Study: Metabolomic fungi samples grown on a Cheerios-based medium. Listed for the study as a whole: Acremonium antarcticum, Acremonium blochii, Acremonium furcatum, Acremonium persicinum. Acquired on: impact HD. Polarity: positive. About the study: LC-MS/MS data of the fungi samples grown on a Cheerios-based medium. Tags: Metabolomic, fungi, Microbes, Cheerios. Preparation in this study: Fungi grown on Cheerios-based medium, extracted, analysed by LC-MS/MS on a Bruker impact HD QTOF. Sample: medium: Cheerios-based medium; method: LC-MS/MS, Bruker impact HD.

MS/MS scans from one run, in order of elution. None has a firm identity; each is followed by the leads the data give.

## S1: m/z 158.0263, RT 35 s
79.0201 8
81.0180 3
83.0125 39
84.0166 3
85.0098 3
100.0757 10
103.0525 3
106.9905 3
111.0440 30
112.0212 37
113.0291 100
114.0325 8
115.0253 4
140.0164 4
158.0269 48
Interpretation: [M+H]+ of C6H7NO2S, probably Cc1ncsc1CC(=O)O.
Fragment ions: 83.0125 C4H3O2+; 111.0440 C6H7O2+; 112.0212 C5H6NS+; 158.0269 C6H8NO2S+ (precursor)
Ranked candidates for C6H7NO2S [M+H]+: 0.71 Cc1ncsc1CC(=O)O; 0.29 not listed

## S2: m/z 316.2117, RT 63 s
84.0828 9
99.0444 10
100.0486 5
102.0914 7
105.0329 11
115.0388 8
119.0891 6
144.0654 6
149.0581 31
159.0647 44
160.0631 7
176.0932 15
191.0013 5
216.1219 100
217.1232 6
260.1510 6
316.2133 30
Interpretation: Tentatively COC(=O)CCC(=O)OCCN1C(C)(C)CC(O)CC1(C)C or a related isomer (C16H29NO5, [M+H]+).
Fragment ions: 99.0444 C5H7O2+; 102.0914 C5H12NO+; 105.0329 C7H5O+; 115.0388 C5H7O3+; 144.0654 C6H10NO3+; 159.0647 C7H11O4+; 216.1219 C10H18NO4+; 316.2133 C16H30NO5+ (precursor)
Ranked candidates for C16H29NO5 [M+H]+: 0.41 COC(=O)CCC(=O)OCCN1C(C)(C)CC(O)CC1(C)C; 0.07 C=C(CC(=O)OC)OOCCN1C(C)(C)CC(O)CC1(C)C; 0.05 COC(=O)CCC(=O)OCCN1C(C)(C)CCC(O)C1(C)C; 0.47 not listed

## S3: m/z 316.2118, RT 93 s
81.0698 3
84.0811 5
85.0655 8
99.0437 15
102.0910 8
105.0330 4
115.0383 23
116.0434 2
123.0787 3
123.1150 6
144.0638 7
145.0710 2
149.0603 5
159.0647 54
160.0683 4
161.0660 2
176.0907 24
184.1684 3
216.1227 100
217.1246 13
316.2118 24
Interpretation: [M+H]+ of C16H29NO5; best candidate, uncertain: COC(=O)CCC(=O)OCCN1C(C)(C)CC(O)CC1(C)C.
Fragment ions: 84.0811 C5H10N+; 85.0655 C5H9O+; 99.0437 C5H7O2+; 102.0910 C5H12NO+; 115.0383 C5H7O3+; 159.0647 C7H11O4+; 176.0907 C7H14NO4+; 216.1227 C10H18NO4+; 316.2118 C16H30NO5+ (precursor)
Ranked candidates for C16H29NO5 [M+H]+: 0.53 COC(=O)CCC(=O)OCCN1C(C)(C)CC(O)CC1(C)C; 0.06 C=C(CC(=O)OC)OOCCN1C(C)(C)CC(O)CC1(C)C; 0.03 COC(=O)CCC(=O)OCCN1C(C)(C)CCC(O)C1(C)C; 0.38 not listed

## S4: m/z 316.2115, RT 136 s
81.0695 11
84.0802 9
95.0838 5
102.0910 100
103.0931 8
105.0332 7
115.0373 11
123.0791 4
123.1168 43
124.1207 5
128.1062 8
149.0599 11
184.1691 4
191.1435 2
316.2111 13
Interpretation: Ion C16H30NO5+, likely [M+H]+ of C16H29NO5; structure open. Likely class: Fatty Acyls.
Fragment ions: 81.0695 C6H9+; 84.0802 C5H10N+; 102.0910 C5H12NO+; 105.0332 C7H5O+; 123.1168 C9H15+; 128.1062 C7H14NO+; 149.0599 C9H9O2+; 316.2111 C16H30NO5+ (precursor)
Ranked candidates for C16H29NO5 [M+H]+: 0.11 COC(=O)CCC(=O)OCCN1C(C)(C)CC(O)CC1(C)C; 0.03 CC1(C)CC(OC(=O)CCCC(=O)O)CC(C)(C)N1CCO (in silico); 0.03 COC(=O)CCC(=O)OC1CC(C)(C)N(CCO)C(C)(C)C1 (in silico); 0.83 not listed

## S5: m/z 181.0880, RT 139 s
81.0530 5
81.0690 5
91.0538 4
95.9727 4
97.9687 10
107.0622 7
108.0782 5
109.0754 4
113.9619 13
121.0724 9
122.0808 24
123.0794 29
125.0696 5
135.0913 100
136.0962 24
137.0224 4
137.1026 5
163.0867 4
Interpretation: Unknown.

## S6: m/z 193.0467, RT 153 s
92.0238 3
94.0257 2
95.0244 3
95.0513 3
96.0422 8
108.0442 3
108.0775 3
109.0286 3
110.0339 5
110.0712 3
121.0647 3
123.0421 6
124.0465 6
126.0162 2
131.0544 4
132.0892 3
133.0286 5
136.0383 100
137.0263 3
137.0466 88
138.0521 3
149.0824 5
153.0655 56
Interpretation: Best ion formula, uncertain: C8H10NaO4+. This ion alone may not settle the call. Some main peaks are unassigned, so the spectrum may be mixed.

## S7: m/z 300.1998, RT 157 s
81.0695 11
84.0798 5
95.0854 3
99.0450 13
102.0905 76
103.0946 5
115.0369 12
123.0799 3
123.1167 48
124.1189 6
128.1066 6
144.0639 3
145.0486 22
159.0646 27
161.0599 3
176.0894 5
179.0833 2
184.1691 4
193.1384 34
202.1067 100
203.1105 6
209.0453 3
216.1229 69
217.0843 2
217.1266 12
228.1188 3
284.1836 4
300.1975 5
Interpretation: Probably not a sample metabolite as such: magnesium adduct ion, MgC12H31NO4Na+.

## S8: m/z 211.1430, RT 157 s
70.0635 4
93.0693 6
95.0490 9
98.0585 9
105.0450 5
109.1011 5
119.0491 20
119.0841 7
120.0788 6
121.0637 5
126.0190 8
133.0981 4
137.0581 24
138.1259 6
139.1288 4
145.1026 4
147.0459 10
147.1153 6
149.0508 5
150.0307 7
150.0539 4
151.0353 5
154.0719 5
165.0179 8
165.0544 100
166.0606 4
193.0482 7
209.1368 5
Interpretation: Fragments with one fitting formula: 95.0490 C6H7O+, 93.0693 C7H9+.

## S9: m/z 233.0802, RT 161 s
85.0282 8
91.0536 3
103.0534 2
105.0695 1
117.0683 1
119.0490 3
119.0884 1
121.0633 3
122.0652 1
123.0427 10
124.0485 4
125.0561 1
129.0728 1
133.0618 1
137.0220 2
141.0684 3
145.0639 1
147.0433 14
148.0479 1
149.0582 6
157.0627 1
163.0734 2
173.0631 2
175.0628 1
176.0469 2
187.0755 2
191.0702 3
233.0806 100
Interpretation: Ion C13H13O4+, likely [M+H]+ of C13H12O4; structure open.
Fragment ions: 85.0282 C4H5O2+; 91.0536 C7H7+; 103.0534 C8H7+; 105.0695 C8H9+; 119.0490 C8H7O+; 137.0220 C7H5O3+; 141.0684 C11H9+; 145.0639 C10H9O+; 147.0433 C9H7O2+; 149.0582 C9H9O2+; 176.0469 C10H8O3+•; 187.0755 C12H11O2+; 191.0702 C11H11O3+; 233.0806 C13H13O4+ (precursor)
Ranked candidates for C13H12O4 [M+H]+: 0.17 2-[(3,5-dihydroxyphenyl)methyl]-6-methylpyran-4-one, Cc1cc(=O)cc(Cc2cc(O)cc(O)c2)o1; 0.83 not listed

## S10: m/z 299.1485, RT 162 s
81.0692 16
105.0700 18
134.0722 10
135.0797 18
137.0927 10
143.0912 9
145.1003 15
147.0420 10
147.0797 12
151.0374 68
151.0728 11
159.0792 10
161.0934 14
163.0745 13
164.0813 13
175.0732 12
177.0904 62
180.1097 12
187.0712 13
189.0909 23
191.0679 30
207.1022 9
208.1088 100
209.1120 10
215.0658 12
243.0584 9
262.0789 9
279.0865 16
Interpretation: Best ion formula, uncertain: C15H23O6+.
Fragment ions: 81.0692 C6H9+; 105.0700 C8H9+; 134.0722 C9H10O+•; 135.0797 C9H11O+; 145.1003 C11H13+; 147.0797 C10H11O+; 159.0792 C11H11O+; 163.0745 C10H11O2+; 177.0904 C11H13O2+; 189.0909 C12H13O2+; 208.1088 C12H16O3+•

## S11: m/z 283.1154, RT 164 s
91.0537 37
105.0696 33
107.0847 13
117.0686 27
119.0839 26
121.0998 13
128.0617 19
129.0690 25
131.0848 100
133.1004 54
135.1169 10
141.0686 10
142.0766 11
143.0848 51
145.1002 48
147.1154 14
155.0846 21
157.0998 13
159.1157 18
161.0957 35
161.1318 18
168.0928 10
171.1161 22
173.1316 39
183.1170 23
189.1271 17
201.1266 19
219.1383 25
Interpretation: Fragments with one fitting formula: 171.1161 C13H15+, 155.0846 C12H11+, 145.1002 C11H13+, 143.0848 C11H11+, 133.1004 C10H13+, 131.0848 C10H11+, 129.0690 C10H9+, 107.0847 C8H11+, 105.0696 C8H9+, 91.0537 C7H7+. Often a marker: 91.0537 (benzyl or tropylium); isomers are possible. Candidate ion formulas, none certain: C18H19OS+ 0.08.

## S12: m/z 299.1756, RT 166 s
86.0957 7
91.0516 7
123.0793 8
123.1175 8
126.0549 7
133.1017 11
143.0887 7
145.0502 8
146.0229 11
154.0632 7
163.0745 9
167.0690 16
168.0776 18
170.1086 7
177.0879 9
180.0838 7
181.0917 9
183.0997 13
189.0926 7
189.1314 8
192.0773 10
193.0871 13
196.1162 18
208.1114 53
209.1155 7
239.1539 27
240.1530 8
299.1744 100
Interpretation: Best ion formula, uncertain: C18H23N2O2+.

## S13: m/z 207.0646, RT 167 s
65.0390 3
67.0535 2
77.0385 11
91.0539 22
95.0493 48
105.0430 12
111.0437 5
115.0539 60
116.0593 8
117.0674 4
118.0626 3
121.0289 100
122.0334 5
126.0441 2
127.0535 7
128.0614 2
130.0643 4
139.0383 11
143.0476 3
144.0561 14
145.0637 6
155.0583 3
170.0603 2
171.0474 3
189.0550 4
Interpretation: Best ion formula, uncertain: C11H11O4+.
Fragment ions: 77.0385 C6H5+; 91.0539 C7H7+; 95.0493 C6H7O+; 111.0437 C6H7O2+; 115.0539 C9H7+; 121.0289 C7H5O2+; 127.0535 C10H7+; 139.0383 C7H7O3+; 144.0561 C10H8O+•; 145.0637 C10H9O+

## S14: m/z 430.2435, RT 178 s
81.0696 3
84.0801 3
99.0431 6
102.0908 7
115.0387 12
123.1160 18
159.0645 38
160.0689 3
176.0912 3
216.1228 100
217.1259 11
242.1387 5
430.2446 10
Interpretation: [M+H]+ of C21H35NO8, probably COC(=O)CCC(=O)OCCN1C(C)(C)CC(OC(=O)CCC(=O)OC)CC1(C)C. Likely class: Carboxylic acids and derivatives.
Fragment ions: 99.0431 C5H7O2+; 102.0908 C5H12NO+; 115.0387 C5H7O3+ (*C(=O)CCC(=O)OC); 123.1160 C9H15+; 159.0645 C7H11O4+ (*CCOC(=O)CCC(=O)OC); 216.1228 C10H18NO4+; 242.1387 C12H20NO4+; 430.2446 C21H36NO8+ (precursor)
Ranked candidates for C21H35NO8 [M+H]+: 0.78 COC(=O)CCC(=O)OCCN1C(C)(C)CC(OC(=O)CCC(=O)OC)CC1(C)C; 0.22 not listed

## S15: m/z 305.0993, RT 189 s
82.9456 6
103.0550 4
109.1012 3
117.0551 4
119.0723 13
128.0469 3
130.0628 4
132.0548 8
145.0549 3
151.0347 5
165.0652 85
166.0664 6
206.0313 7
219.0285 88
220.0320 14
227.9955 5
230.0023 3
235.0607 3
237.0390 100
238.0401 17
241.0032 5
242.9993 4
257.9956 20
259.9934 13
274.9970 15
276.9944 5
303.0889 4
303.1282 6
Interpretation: Best ion formula, uncertain: C14H18NaO6+. This ion alone may not settle the call.

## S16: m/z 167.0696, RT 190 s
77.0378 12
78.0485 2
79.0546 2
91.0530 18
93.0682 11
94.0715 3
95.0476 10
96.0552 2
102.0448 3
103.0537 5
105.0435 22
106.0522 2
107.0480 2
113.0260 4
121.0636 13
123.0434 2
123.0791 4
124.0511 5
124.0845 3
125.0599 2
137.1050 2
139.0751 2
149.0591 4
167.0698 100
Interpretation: Best ion formula, uncertain: C9H11O3+. A better scan would help confirm this.
Fragment ions: 77.0378 C6H5+; 79.0546 C6H7+; 91.0530 C7H7+; 103.0537 C8H7+; 121.0636 C8H9O+; 124.0511 C7H8O2+•; 125.0599 C7H9O2+; 139.0751 C8H11O2+; 149.0591 C9H9O2+; 167.0698 C9H11O3+ (precursor)
Ranked candidates for C9H10O3 [M+H]+: 0.10 CC=Cc1cc(O)c(C)c(=O)o1 (in silico); 0.03 2-(hydroxymethyl)-6-prop-2-enylpyran-4-one, C=CCc1cc(=O)cc(CO)o1; 0.87 not listed

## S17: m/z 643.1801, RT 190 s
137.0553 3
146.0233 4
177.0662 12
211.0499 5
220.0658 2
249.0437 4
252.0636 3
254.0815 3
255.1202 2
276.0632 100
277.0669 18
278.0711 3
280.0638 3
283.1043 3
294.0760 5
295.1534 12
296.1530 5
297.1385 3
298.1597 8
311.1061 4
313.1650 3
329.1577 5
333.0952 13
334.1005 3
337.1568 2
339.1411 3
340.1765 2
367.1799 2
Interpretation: Best ion formula, uncertain: C34H28N4NaO8+. This ion alone may not settle the call.
Fragment ions: 211.0499 C12H7N2O2+; 276.0632 C15H8N4O2+•

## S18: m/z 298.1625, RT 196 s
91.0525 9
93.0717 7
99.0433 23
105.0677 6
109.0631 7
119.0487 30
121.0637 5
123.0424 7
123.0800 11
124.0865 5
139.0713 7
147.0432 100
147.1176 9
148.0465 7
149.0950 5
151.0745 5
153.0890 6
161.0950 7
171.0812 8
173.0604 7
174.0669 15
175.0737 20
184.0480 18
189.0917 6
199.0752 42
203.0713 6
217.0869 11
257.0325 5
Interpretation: Fragments with one fitting formula: 161.0950 C11H13O+, 149.0950 C10H13O+, 124.0865 C6H10N3+, 99.0433 C5H7O2+.

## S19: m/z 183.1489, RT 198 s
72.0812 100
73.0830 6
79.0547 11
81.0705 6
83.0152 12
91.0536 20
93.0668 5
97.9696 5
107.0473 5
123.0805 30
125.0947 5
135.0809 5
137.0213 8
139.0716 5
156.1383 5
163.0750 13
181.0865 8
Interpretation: Best ion formula, uncertain: C10H19N2O+. Possibly formed in the source.
Fragment ions: 72.0812 C4H10N+; 79.0547 C6H7+; 81.0705 C6H9+; 91.0536 C7H7+; 125.0947 C8H13O+; 156.1383 C9H18NO+
